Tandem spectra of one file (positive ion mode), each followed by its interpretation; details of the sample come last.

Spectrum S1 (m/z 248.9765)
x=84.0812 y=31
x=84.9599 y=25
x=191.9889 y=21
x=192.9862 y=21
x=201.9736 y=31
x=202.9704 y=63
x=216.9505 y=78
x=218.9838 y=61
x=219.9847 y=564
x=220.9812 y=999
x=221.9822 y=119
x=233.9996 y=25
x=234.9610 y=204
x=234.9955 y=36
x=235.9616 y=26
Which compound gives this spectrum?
Likely inorganic or metal-containing ion. Confidence 0.80. Retention time: 50 s.

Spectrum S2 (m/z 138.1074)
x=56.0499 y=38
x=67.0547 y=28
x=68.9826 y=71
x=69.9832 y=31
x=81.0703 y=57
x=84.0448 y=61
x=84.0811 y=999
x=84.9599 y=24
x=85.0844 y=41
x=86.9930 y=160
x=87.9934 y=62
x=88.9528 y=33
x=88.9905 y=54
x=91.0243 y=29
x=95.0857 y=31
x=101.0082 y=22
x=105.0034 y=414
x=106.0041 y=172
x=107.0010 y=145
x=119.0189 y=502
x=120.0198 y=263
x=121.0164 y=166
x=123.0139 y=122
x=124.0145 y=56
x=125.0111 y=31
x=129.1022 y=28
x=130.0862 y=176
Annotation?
Formula: undetermined. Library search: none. Retention time: 50 s.

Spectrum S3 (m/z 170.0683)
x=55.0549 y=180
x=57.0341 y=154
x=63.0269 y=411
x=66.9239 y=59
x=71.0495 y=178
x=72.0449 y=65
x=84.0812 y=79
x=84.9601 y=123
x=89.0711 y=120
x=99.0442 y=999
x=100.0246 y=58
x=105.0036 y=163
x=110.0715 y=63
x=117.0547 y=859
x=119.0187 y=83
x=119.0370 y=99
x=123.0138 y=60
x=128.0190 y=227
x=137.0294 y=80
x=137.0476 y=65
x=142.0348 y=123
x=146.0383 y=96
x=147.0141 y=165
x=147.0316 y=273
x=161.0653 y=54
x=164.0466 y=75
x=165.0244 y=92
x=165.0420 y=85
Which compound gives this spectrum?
By mass alone: 99.0442 C5H7O2+, 89.0711 C3H9N2O+. Formula: undetermined. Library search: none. Retention time: 51 s.

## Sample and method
Sample origin: Pavona decussata
MS platform: ThermoTM Q-ExactiveTM mass spectrometer
Study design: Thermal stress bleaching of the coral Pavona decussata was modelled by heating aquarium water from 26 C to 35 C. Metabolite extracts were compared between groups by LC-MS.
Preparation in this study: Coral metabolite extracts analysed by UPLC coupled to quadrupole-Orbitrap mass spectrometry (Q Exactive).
Sample metadata: material: coral
Dataset: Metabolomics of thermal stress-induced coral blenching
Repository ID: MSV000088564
